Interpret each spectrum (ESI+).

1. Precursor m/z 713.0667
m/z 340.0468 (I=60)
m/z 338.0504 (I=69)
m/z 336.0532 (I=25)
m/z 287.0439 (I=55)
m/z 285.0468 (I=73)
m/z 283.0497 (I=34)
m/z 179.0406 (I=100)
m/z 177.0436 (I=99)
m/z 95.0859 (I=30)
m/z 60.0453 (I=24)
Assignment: By mass alone: 95.0859 C7H11+, 60.0453 C2H6NO+. tR 26.4 min.

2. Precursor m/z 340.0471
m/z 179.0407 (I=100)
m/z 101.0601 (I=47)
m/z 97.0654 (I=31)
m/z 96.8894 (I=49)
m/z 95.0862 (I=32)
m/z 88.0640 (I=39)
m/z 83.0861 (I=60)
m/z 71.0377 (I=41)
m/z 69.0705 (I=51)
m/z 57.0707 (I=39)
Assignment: By mass alone: 101.0601 C5H9O2+, 97.0654 C6H9O+, 95.0862 C7H11+, 83.0861 C6H11+, 69.0705 C5H9+, 57.0707 C4H9+. Candidate ion formulas, none certain: C12H15NNaO7S+ (69% of fragment height). tR 26.1 min.

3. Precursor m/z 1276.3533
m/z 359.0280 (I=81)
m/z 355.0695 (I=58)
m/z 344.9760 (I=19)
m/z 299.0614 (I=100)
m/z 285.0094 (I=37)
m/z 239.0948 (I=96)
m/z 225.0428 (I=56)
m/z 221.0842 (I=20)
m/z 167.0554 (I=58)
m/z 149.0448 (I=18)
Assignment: Reads as siloxane background ion. (p = 0.95). tR 26.2 min.

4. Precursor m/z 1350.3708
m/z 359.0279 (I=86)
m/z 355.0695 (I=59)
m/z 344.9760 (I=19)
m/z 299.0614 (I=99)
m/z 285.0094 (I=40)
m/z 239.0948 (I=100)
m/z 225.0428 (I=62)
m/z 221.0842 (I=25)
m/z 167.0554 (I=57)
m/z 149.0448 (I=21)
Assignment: Reads as siloxane background ion. (p = 0.95). tR 26.3 min.

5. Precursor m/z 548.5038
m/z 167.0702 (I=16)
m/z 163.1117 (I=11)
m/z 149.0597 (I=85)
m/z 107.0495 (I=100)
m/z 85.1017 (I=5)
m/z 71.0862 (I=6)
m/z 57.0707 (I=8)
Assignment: [M+NH4]+ of C35H62O3; probably Irganox 1076, CCCCCCCCCCCCCCCCCCOC(=O)CCc1cc(C(C)(C)C)c(O)c(C(C)(C)C)c1 or a near isomer. (p = 0.83). tR 26.0 min.
Candidates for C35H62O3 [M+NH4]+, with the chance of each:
Irganox 1076, CCCCCCCCCCCCCCCCCCOC(=O)CCc1cc(C(C)(C)C)c(O)c(C(C)(C)C)c1 0.83
something else 0.17
Fragment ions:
57.0707: C4H9+
71.0862: C5H11+
85.1017: C6H13+
107.0495: C7H7O+
149.0597: C9H9O2+
163.1117: C11H15O+
167.0702: C9H11O3+

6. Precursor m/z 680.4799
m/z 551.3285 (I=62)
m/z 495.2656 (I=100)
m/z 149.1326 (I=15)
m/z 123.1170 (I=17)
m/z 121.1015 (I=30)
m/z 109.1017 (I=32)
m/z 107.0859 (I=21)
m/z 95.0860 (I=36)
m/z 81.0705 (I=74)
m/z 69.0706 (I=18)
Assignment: Ion formula probably C42H67NO4P+. This ion alone may not settle the call. (p = 0.88). tR 26.3 min.
Fragment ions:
69.0706: C5H9+
81.0705: C6H9+
95.0860: C7H11+
107.0859: C8H11+
109.1017: C8H13+
121.1015: C9H13+
123.1170: C9H15+
149.1326: C11H17+
495.2656: C30H40O4P+
551.3285: C34H48O4P+

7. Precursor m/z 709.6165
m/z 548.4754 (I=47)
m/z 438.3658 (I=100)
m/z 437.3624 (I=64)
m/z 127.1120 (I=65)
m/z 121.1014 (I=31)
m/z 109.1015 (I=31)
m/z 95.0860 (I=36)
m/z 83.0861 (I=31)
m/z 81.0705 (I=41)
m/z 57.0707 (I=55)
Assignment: The ion is C43H82NO6+. Likely class: Glycerolipids. The selected precursor is its M+1 isotope peak. (p = 0.98). tR 26.0 min.

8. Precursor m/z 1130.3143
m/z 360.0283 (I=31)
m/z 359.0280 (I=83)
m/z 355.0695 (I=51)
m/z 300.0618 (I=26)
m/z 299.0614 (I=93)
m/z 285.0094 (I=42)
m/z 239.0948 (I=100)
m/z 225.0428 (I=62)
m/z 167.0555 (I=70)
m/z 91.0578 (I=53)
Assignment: Reads as siloxane background ion. (p = 0.95). tR 26.0 min.

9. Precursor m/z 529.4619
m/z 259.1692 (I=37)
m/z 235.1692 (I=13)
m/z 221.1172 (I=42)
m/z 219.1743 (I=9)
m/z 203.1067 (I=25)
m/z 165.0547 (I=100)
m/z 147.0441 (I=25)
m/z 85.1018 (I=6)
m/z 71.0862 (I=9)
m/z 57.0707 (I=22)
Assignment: Tentatively CCCCCCCCCCCCCCCCCCOC(=O)C=Cc1cc(C(C)(C)C)c(O)c(C(C)(C)C)c1 or a related isomer (C35H60O3, [M+H]+). (p = 0.69). tR 25.9 min.
Candidates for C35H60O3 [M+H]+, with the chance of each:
CCCCCCCCCCCCCCCCCCOC(=O)C=Cc1cc(C(C)(C)C)c(O)c(C(C)(C)C)c1 0.69
something else 0.31
Fragment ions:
57.0707: C4H9+
71.0862: C5H11+
85.1018: C6H13+
147.0441: C9H7O2+
165.0547: C9H9O3+
203.1067: C13H15O2+
219.1743: C15H23O+
221.1172: C13H17O3+
235.1692: C15H23O2+
259.1692: C17H23O2+

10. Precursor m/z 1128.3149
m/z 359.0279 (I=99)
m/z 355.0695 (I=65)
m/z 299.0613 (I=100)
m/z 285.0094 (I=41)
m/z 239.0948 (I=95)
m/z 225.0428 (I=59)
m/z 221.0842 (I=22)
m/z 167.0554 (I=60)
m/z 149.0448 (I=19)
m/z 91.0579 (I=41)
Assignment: Reads as siloxane background ion. (p = 0.95). tR 26.0 min.

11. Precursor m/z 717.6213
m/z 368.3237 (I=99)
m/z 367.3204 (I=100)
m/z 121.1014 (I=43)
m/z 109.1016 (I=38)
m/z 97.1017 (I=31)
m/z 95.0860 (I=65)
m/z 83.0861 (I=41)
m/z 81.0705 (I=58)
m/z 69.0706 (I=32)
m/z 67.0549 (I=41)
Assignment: Ion formula probably C45H82NO5+. tR 25.8 min.

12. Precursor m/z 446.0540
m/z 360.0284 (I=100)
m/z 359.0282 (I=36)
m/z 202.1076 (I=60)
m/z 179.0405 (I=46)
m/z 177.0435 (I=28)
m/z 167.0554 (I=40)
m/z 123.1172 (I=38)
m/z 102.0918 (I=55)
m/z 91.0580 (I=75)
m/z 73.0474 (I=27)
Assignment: By mass alone: 123.1172 C9H15+, 102.0918 C5H12NO+. tR 25.9 min.

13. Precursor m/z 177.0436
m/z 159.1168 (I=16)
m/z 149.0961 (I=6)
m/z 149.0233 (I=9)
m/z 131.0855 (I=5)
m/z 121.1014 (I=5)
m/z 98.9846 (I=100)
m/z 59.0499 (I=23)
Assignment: By mass alone: 59.0499 C3H7O+. tR 26.1 min.

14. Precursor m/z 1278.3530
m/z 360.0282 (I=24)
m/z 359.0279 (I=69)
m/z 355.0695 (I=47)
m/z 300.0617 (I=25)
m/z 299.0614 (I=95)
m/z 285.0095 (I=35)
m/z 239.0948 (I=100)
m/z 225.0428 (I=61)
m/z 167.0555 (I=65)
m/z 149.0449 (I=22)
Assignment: Reads as siloxane background ion. (p = 0.95). tR 26.2 min.

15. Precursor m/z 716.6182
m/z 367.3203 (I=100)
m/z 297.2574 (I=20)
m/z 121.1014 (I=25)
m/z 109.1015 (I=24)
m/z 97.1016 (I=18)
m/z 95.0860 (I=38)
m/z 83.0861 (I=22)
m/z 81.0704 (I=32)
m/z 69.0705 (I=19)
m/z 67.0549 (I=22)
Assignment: The ion is C45H82NO5+. (p = 0.97). tR 25.8 min.
Fragment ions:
67.0549: C5H7+
69.0705: C5H9+
81.0704: C6H9+
83.0861: C6H11+
95.0860: C7H11+
97.1016: C7H13+
109.1015: C8H13+
121.1014: C9H13+

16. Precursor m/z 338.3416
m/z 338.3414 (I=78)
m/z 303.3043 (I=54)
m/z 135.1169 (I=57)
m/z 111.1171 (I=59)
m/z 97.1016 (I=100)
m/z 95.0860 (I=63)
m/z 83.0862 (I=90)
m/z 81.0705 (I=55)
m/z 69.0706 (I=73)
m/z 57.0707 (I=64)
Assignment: C22H44NO+; most likely C22H43NO as [M+H]+. No structure assigned. Likely class: Fatty Acyls. (p = 0.95). tR 26.1 min.
Fragment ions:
57.0707: C4H9+
69.0706: C5H9+
81.0705: C6H9+
83.0862: C6H11+
95.0860: C7H11+
97.1016: C7H13+
111.1171: C8H15+
135.1169: C10H15+
338.3414: C22H44NO+ (precursor)

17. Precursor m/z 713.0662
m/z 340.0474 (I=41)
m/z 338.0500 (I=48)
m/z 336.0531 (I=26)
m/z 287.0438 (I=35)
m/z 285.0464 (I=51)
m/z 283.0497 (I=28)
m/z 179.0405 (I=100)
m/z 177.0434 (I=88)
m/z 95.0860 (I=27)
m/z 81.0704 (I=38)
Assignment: By mass alone: 95.0860 C7H11+, 81.0704 C6H9+. tR 25.8 min.

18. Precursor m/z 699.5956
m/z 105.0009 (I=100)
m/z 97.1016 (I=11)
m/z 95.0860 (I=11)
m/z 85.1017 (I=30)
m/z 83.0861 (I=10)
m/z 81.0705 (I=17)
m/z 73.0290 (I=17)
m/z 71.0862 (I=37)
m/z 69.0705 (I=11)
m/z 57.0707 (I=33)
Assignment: Ion formula probably C42H83O5S+. (p = 0.72). tR 26.3 min.
Candidates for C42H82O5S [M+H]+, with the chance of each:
octadecyl 3-(3-octadecoxy-3-oxopropyl)sulfinylpropanoate, CCCCCCCCCCCCCCCCCCOC(=O)CCS(=O)CCC(=O)OCCCCCCCCCCCCCCCCCC 0.26
something else 0.74
Fragment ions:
57.0707: C4H9+
69.0705: C5H9+
71.0862: C5H11+
73.0290: C3H5O2+
81.0705: C6H9+
83.0861: C6H11+
85.1017: C6H13+
95.0860: C7H11+
97.1016: C7H13+
105.0009: C3H5O2S+

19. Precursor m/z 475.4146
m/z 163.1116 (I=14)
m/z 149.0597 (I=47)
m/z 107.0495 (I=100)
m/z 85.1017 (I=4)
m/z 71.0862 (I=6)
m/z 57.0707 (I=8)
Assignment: [M+H]+ of C31H54O3; probably octadecyl 3-(3-tert-butyl-4-hydroxyphenyl)propanoate, CCCCCCCCCCCCCCCCCCOC(=O)CCc1ccc(O)c(C(C)(C)C)c1 or a near isomer. (p = 0.71). tR 26.1 min.
Candidates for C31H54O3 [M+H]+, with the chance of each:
octadecyl 3-(3-tert-butyl-4-hydroxyphenyl)propanoate, CCCCCCCCCCCCCCCCCCOC(=O)CCc1ccc(O)c(C(C)(C)C)c1 0.71
tetradecyl 3-(3,5-ditert-butyl-4-hydroxyphenyl)propanoate, CCCCCCCCCCCCCCOC(=O)CCc1cc(C(C)(C)C)c(O)c(C(C)(C)C)c1 0.04
something else 0.25
Fragment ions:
57.0707: C4H9+
71.0862: C5H11+
85.1017: C6H13+
107.0495: C7H7O+
149.0597: C9H9O2+
163.1116: C11H15O+

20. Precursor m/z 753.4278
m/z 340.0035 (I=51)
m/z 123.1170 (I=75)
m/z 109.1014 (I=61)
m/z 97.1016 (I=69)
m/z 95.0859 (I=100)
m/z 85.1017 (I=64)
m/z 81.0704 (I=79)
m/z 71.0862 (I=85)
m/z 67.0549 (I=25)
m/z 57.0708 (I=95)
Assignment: By mass alone: 123.1170 C9H15+, 109.1014 C8H13+, 97.1016 C7H13+, 95.0859 C7H11+, 85.1017 C6H13+, 81.0704 C6H9+, 71.0862 C5H11+, 67.0549 C5H7+. tR 26.2 min.

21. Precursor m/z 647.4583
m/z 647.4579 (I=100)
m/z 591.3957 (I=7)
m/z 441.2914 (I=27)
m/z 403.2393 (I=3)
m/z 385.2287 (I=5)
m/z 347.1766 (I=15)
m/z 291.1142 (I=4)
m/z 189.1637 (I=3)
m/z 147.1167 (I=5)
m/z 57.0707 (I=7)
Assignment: Tentatively Irgafos 168, CC(C)(C)c1ccc(OP(Oc2ccc(C(C)(C)C)cc2C(C)(C)C)Oc2ccc(C(C)(C)C)cc2C(C)(C)C)c(C(C)(C)C)c1 (C42H63O3P, [M+H]+). (p = 0.61). tR 25.9 min.
Candidates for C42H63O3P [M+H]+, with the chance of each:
Irgafos 168, CC(C)(C)c1ccc(OP(Oc2ccc(C(C)(C)C)cc2C(C)(C)C)Oc2ccc(C(C)(C)C)cc2C(C)(C)C)c(C(C)(C)C)c1 0.61
tris(3,5-ditert-butylphenyl) phosphite, CC(C)(C)c1cc(OP(Oc2cc(C(C)(C)C)cc(C(C)(C)C)c2)Oc2cc(C(C)(C)C)cc(C(C)(C)C)c2)cc(C(C)(C)C)c1 0.07
something else 0.32
Fragment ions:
57.0707: C4H9+
147.1167: C11H15+
189.1637: C14H21+
403.2393: C24H36O3P+
591.3957: C38H56O3P+ loss of C4H8
647.4579: C42H64O3P+ (precursor)

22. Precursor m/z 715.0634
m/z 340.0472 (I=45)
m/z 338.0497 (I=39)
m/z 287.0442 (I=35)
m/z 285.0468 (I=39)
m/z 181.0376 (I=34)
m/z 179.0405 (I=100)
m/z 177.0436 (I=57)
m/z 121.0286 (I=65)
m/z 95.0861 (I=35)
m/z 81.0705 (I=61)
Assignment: By mass alone: 95.0861 C7H11+, 81.0705 C6H9+. tR 26.3 min.

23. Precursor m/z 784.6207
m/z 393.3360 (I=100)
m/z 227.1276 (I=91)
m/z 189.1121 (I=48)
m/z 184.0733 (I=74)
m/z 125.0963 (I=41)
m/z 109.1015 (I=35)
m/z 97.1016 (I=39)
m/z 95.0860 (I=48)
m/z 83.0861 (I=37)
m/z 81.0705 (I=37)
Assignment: Ion formula probably C45H87NO7P+. (p = 0.74). tR 25.9 min.
Fragment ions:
81.0705: C6H9+
83.0861: C6H11+
95.0860: C7H11+
97.1016: C7H13+
109.1015: C8H13+
125.0963: C8H13O+
184.0733: C5H15NO4P+
189.1121: C9H17O4+
227.1276: C12H19O4+
393.3360: C25H45O3+

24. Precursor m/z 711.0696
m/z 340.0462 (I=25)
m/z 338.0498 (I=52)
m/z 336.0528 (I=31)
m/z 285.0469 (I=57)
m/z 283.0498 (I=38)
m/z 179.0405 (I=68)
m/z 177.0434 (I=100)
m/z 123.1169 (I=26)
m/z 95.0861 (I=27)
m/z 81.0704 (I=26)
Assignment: By mass alone: 123.1169 C9H15+, 95.0861 C7H11+, 81.0704 C6H9+. tR 26.2 min.

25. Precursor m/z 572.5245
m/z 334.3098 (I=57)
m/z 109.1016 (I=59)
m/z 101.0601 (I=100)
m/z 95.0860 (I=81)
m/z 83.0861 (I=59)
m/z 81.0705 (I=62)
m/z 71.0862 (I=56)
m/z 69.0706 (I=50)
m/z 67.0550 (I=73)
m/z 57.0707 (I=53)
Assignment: Ion formula probably C34H70NO5+. (p = 0.70). tR 26.3 min.
Fragment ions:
57.0707: C4H9+
67.0550: C5H7+
69.0706: C5H9+
71.0862: C5H11+
81.0705: C6H9+
83.0861: C6H11+
95.0860: C7H11+
101.0601: C5H9O2+
109.1016: C8H13+

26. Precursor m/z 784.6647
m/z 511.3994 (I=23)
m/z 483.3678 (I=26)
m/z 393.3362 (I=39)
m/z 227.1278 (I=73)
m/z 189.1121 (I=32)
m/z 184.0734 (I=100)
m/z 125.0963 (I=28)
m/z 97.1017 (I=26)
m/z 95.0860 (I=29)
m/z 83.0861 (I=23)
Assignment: By mass alone: 125.0963 C8H13O+, 97.1017 C7H13+, 95.0860 C7H11+, 83.0861 C6H11+. tR 25.9 min.

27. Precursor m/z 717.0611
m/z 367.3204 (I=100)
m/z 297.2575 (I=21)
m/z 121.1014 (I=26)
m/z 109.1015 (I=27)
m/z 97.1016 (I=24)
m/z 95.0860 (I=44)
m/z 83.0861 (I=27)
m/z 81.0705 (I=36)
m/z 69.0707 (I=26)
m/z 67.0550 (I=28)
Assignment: By mass alone: 121.1014 C9H13+, 109.1015 C8H13+, 97.1016 C7H13+, 95.0860 C7H11+, 83.0861 C6H11+, 81.0705 C6H9+, 69.0707 C5H9+, 67.0550 C5H7+. tR 25.8 min.

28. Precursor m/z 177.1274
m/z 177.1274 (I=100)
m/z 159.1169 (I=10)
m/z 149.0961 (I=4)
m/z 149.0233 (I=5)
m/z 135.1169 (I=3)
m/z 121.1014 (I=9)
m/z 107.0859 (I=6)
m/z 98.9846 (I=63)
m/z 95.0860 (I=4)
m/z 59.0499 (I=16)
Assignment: The ion is C12H17O+. tR 26.2 min.

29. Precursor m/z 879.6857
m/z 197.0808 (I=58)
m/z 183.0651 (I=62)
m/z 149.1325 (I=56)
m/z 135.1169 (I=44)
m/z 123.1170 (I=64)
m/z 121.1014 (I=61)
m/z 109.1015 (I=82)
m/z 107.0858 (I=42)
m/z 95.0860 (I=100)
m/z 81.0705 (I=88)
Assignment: By mass alone: 149.1325 C11H17+, 135.1169 C10H15+, 123.1170 C9H15+, 121.1014 C9H13+, 109.1015 C8H13+, 107.0858 C8H11+, 95.0860 C7H11+, 81.0705 C6H9+. tR 26.2 min.

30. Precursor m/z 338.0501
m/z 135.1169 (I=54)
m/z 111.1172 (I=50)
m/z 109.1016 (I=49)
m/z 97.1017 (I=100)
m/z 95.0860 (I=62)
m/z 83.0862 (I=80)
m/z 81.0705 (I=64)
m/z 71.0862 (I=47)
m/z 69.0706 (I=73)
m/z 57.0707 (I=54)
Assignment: By mass alone: 135.1169 C10H15+, 111.1172 C8H15+, 109.1016 C8H13+, 97.1017 C7H13+, 95.0860 C7H11+, 83.0862 C6H11+, 81.0705 C6H9+, 71.0862 C5H11+, 69.0706 C5H9+. tR 25.9 min.

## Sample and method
Source given for the study: Bathymodiolus antarcticus|1684310
Acquired on: Q Exactive
Preparation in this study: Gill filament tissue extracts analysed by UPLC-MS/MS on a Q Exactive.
Run details: material: gill filament
Study: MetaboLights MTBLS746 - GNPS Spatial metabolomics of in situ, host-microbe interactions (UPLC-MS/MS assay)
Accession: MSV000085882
